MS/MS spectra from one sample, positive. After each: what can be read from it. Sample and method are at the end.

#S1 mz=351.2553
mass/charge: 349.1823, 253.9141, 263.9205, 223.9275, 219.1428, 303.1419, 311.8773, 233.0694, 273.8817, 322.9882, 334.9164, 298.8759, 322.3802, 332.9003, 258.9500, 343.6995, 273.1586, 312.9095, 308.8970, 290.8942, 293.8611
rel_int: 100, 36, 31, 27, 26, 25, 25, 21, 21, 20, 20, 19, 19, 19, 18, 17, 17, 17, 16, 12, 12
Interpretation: Composition C19H36NaO4+; not identified further. Another ion of the same compound would help confirm this. Elutes at 406 s.

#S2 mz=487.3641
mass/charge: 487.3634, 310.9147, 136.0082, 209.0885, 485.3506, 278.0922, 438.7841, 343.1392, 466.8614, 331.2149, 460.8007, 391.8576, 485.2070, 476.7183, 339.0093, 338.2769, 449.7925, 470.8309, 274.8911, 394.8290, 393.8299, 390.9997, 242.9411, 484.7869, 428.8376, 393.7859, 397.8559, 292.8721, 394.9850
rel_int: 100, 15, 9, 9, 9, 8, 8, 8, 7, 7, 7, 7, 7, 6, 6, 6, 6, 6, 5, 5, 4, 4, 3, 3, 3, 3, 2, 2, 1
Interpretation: Ion formula probably C25H52NaO7+. Another ion of the same compound would help confirm this. Elutes at 414 s.

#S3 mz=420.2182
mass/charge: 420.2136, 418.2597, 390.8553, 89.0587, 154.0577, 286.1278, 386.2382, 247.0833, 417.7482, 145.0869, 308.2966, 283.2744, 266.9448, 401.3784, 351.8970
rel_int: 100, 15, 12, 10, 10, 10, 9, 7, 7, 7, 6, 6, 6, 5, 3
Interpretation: Ion formula probably C24H31NNaO4+. Another ion of the same compound would help confirm this. Elutes at 427 s.

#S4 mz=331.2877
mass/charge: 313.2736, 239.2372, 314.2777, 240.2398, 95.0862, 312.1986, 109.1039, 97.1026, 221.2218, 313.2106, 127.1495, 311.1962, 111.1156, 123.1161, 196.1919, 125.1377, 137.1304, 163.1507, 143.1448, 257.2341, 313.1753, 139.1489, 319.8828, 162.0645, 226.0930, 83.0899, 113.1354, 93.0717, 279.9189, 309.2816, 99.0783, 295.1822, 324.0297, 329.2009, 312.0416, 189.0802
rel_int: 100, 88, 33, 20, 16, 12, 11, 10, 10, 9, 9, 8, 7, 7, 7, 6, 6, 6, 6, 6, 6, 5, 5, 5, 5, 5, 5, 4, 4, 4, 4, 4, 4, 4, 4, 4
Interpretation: Likely formula C19H38O4 ([M+H]+, ion C19H39O4+). Elutes at 432 s.
Peaks:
- 313.2736 C19H37O3+ (loss of H2O)
- 239.2372 C16H31O+ (loss of C3H8O3)
- 143.1448 C9H19O+
- 139.1489 C10H19+
- 127.1495 C9H19+
- 123.1161 C9H15+
- 111.1156 C8H15+
- 97.1026 C7H13+
- 95.0862 C7H11+
- 93.0717 C7H9+

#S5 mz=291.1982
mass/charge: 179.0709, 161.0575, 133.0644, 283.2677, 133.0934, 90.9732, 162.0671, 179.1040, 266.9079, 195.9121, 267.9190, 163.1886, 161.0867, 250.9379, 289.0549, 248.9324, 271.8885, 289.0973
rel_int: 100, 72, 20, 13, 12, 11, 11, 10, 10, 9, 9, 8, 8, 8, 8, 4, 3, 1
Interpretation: [M+H]+ of C18H26O3, probably Octinoxate, CCCCC(CC)COC(=O)C=Cc1ccc(OC)cc1. Likely class: Cinnamic acids and derivatives. A better scan would help confirm this. Elutes at 435 s.
Possible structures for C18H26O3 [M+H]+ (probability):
- Octinoxate, CCCCC(CC)COC(=O)C=Cc1ccc(OC)cc1 (71%)
- octyl 3-(4-methoxyphenyl)prop-2-enoate, CCCCCCCCOC(=O)C=Cc1ccc(OC)cc1 (6%)
- octan-2-yl (E)-3-(4-methoxyphenyl)prop-2-enoate, CCCCCCC(C)OC(=O)C=Cc1ccc(OC)cc1 (3%)
- none of these (20%)
Peaks:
- 179.0709 C10H11O3+ (*OC(=O)C=Cc1ccc(OC)cc1)
- 133.0644 C9H9O+ (*C=Cc1ccc(OC)cc1)

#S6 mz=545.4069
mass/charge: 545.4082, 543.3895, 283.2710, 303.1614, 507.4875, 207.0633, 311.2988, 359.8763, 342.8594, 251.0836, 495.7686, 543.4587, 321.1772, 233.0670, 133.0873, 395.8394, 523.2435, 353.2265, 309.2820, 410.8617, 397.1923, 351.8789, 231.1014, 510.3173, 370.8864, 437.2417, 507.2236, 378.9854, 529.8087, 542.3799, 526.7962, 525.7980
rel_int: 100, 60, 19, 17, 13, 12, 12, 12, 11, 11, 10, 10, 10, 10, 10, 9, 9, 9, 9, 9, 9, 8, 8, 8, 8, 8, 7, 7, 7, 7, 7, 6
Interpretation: Ion formula probably C28H58NaO8+. Another ion of the same compound would help confirm this. Elutes at 442 s.

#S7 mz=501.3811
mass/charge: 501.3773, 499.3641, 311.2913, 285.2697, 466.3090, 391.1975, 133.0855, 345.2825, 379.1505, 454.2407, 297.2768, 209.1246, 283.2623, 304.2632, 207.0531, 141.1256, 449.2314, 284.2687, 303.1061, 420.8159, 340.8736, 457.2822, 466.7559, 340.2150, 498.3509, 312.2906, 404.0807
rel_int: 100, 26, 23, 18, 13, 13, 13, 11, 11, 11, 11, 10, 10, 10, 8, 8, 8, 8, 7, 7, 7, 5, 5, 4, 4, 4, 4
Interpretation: Ion formula probably C26H54NaO7+. Another ion of the same compound would help confirm this. Elutes at 443 s.

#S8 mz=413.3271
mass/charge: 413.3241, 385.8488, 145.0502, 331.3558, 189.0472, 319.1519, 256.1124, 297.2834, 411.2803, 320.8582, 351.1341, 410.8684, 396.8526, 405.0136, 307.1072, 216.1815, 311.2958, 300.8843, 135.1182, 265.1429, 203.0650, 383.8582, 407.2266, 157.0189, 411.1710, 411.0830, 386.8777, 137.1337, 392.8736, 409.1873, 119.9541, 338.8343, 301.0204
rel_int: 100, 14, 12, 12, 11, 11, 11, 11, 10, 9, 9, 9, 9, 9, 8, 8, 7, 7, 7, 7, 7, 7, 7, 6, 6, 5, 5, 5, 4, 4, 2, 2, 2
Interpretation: Ion formula probably C22H46NaO5+. Another ion of the same compound would help confirm this. Elutes at 445 s.

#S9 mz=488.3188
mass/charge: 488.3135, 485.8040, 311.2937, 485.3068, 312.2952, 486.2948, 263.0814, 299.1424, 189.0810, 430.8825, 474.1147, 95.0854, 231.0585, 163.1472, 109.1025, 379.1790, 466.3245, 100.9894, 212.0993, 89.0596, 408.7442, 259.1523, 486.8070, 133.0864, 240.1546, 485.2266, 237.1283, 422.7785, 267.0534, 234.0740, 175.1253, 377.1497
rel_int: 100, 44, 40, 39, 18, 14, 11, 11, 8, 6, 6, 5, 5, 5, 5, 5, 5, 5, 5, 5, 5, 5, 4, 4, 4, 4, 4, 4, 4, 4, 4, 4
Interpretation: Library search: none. Formula: undetermined. Elutes at 449 s.

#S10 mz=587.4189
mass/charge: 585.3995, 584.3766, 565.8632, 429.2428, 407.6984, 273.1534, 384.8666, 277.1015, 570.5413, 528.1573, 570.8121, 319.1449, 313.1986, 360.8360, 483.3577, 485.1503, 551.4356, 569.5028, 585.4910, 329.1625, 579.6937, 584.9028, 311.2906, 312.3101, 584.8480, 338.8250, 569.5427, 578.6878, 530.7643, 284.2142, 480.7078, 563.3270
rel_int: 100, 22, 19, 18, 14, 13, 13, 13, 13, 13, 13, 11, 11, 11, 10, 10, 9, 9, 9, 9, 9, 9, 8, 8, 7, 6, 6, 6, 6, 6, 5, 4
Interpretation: Ion formula probably C30H60NaO9+. Another ion of the same compound would help confirm this. Elutes at 457 s.

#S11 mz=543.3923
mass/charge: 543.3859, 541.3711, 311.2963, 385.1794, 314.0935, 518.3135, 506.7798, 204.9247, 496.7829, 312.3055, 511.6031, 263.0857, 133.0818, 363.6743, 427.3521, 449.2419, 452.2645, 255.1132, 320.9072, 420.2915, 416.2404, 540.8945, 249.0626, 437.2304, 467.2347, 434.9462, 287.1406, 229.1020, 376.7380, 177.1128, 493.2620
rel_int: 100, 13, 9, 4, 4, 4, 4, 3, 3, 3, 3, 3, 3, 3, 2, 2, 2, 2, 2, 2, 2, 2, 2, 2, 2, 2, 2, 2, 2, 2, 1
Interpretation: Ion formula probably C28H56NaO8+. Another ion of the same compound would help confirm this. Elutes at 459 s.

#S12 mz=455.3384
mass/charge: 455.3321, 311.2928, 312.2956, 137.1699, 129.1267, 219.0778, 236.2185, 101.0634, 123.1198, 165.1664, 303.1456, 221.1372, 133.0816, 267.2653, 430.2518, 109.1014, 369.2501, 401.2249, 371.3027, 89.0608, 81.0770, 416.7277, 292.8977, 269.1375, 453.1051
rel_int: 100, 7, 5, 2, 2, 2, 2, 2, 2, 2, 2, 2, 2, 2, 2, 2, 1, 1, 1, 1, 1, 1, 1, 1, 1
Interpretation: Ion formula probably C24H48NaO6+. Another ion of the same compound would help confirm this. Elutes at 460 s.

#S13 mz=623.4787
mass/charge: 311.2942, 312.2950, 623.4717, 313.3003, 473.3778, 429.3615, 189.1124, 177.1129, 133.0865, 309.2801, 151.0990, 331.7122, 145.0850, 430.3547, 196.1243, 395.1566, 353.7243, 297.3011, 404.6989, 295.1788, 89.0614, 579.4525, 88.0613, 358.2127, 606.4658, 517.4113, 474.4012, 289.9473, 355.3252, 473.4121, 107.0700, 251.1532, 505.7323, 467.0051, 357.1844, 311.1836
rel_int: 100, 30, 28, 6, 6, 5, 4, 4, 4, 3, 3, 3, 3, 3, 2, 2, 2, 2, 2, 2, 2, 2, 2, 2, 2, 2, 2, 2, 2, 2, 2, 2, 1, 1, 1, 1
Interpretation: Likely formula C33H66O10 ([M+H]+, ion C33H67O10+). Likely class: Glycerolipids. Elutes at 464 s.
Possible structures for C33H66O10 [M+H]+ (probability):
- CCCCCCCCCCCCCCCCCC(=O)OCCOCC(COCCOCCOCCOCCO)OCCO (in silico) (7%)
- CCCCCCCCCCCCCCCCCC(=O)OCCOCCOCC(O)COCCOCCOCCOCCO (in silico) (4%)
- CCCCCCCCCCCCCCCCCC(=O)OCCOCC(O)COCCOCCOCCOCCOCCO (in silico) (3%)
- none of these (86%)
Peaks:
- 623.4717 C33H67O10+ precursor
- 429.3615 C25H49O5+
- 311.2942 C20H39O2+
- 189.1124 C9H17O4+

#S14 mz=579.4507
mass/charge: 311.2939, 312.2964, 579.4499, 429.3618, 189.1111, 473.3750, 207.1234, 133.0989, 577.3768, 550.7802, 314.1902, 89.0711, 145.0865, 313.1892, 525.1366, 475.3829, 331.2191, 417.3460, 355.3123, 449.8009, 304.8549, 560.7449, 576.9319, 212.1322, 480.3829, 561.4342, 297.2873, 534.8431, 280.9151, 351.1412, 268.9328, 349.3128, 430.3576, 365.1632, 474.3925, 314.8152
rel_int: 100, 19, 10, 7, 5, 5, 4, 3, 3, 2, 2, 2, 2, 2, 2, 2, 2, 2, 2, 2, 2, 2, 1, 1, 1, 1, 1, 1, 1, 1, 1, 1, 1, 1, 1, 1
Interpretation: Ion formula probably C31H63O9+. Elutes at 466 s.
Possible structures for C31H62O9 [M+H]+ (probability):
- CCCCCCCCCCCCCCCCCC(=O)OCCOCC(COCCOCCOCCO)OCCO (in silico) (10%)
- none of these (90%)
Peaks:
- 579.4499 C31H63O9+ precursor
- 429.3618 C25H49O5+
- 311.2939 C20H39O2+
- 207.1234 C9H19O5+
- 189.1111 C9H17O4+

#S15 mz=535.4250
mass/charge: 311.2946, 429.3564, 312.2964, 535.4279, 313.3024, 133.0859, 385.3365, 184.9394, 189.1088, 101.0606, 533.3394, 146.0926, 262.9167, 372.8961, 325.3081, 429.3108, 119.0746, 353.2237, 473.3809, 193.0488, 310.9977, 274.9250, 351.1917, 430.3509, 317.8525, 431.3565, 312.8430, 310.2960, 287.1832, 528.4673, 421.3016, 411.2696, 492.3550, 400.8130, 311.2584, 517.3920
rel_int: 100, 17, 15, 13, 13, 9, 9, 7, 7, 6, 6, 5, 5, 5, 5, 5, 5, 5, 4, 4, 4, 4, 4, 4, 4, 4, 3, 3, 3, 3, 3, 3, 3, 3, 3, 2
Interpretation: Likely formula C29H58O8 ([M+H]+, ion C29H59O8+). Likely class: Glycerolipids. A better scan would help confirm this. Elutes at 470 s.
Peaks:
- 473.3809 C27H53O6+ (loss of C2H6O2)
- 429.3564 C25H49O5+
- 325.3081 C21H41O2+
- 311.2946 C20H39O2+
- 101.0606 C5H9O2+

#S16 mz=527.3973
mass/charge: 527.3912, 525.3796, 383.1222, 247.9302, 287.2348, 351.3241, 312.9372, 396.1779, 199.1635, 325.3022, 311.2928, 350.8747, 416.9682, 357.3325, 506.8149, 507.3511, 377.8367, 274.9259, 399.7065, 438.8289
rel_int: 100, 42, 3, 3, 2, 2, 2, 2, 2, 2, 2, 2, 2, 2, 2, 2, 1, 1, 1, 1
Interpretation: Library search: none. Ranked ion formulas (unconfirmed): C30H55O7+ 0.09. Elutes at 475 s.

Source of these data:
Organism: Homo sapiens
Acquired on: maXis
Sample: clinical group: healthy; extract: ethanol-water 1:1; material: facial skin swab; method: C18 reverse phase, ESI positive, maXis
Dataset: Shiseido skin samples
Keywords: skin, beauty products
